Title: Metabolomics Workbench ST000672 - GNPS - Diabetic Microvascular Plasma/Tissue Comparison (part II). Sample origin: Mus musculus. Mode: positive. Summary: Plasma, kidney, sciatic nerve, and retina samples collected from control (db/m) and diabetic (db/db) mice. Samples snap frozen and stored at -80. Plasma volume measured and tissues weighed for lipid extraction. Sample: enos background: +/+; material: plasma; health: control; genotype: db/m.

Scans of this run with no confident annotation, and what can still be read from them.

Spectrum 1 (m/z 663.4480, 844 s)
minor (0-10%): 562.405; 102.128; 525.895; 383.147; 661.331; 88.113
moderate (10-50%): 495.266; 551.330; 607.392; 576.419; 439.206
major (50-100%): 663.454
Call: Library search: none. No confident formula. Low-mass fragments fit 102.128 C6H16N+, 88.113 C5H14N+.

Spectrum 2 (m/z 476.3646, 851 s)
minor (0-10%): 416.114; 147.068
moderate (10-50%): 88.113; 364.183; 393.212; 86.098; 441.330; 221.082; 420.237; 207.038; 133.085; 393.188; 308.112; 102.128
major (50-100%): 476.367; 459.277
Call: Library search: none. No confident formula. Precursor loses H2O + NH3 to 441.330. Low-mass fragments fit 102.128 C6H16N+, 88.113 C5H14N+.

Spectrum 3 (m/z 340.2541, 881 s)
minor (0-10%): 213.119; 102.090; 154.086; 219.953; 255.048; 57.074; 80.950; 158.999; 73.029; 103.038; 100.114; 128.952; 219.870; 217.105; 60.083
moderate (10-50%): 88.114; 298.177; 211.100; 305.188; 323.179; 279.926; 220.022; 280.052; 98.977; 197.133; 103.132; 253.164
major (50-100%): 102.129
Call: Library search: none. No confident formula. Low-mass fragments fit 103.038 C4H7O3+, 102.129 C6H16N+, 73.029 C3H5O2+.

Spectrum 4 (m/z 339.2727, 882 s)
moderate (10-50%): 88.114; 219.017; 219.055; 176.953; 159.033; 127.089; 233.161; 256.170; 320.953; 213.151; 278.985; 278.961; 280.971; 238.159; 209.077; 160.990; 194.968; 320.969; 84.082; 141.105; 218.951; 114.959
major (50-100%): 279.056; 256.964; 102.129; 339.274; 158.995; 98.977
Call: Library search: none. No confident formula. Low-mass fragments fit 102.129 C6H16N+, 84.082 C5H10N+.

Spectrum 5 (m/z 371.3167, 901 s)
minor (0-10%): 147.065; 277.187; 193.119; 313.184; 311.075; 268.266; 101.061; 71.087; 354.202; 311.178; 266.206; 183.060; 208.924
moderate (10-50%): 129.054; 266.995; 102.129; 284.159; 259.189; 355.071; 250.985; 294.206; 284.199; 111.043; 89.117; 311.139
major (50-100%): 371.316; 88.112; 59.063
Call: Best ion formula, uncertain: C22H43O4+.

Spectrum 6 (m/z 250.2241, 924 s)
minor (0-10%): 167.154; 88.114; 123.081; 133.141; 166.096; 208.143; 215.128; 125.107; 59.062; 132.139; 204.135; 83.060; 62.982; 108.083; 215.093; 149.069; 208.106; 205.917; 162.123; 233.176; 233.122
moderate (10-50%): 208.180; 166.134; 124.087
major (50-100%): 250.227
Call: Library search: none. No confident formula.

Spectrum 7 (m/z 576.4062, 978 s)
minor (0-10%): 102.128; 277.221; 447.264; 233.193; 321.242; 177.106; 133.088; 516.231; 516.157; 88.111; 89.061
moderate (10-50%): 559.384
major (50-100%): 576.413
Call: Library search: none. No confident formula. Low-mass fragments fit 102.128 C6H16N+, 89.061 C4H9O2+, 88.111 C5H14N+.

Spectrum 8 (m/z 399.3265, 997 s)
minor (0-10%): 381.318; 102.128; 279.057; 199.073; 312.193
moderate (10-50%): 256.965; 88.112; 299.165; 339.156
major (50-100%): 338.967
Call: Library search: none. No confident formula. Low-mass fragments fit 102.128 C6H16N+, 88.112 C5H14N+.

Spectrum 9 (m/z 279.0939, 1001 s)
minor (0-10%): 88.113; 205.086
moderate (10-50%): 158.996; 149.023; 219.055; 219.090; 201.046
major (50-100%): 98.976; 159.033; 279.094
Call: Likely metal adduct ion. Estimated probability 0.62.

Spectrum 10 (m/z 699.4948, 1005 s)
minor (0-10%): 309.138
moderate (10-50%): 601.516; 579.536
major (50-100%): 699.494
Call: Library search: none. Ranked ion formulas (unconfirmed): C37H73NaO8P+ 0.50. Precursor loses H3PO4 to 601.516.

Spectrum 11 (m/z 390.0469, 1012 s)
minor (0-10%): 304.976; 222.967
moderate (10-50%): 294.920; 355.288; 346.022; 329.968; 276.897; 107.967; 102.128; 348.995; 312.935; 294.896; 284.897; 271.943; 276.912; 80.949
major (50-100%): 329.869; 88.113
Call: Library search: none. No confident formula. Low-mass fragments fit 102.128 C6H16N+, 88.113 C5H14N+.

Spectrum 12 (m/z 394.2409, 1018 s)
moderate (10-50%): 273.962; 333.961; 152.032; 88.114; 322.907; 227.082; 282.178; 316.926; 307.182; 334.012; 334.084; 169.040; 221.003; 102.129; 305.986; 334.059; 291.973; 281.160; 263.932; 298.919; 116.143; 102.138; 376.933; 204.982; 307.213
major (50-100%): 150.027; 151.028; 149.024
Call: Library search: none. No confident formula. Low-mass fragments fit 116.143 C7H18N+, 102.129 C6H16N+.

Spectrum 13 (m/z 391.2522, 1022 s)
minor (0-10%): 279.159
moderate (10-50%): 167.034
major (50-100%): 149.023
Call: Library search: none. Ranked ion formulas (unconfirmed): C20H39O5S+ 0.18.

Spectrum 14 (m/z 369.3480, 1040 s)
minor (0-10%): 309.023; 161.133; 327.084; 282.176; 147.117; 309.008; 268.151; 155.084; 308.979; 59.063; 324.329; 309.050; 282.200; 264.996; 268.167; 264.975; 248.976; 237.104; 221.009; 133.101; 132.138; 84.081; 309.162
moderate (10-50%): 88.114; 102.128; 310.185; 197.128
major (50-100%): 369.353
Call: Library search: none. No confident formula. Precursor loses CH3NO to 324.329. Low-mass fragments fit 161.133 C12H17+, 147.117 C11H15+, 133.101 C10H13+, 132.138 C7H18NO+, 102.128 C6H16N+, 84.081 C5H10N+.

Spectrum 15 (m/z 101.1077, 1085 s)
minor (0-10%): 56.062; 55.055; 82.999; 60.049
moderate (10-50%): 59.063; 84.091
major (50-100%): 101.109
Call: Best ion formula, uncertain: C5H13N2+. May be an in-source fragment.

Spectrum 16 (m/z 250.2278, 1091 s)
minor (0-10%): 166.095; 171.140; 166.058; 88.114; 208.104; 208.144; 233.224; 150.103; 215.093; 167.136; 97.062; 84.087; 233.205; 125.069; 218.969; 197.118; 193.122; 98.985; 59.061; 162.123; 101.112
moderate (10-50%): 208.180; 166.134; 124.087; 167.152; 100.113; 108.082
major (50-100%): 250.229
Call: Best ion formula, uncertain: C15H28N3+. This scan alone may not settle the call.
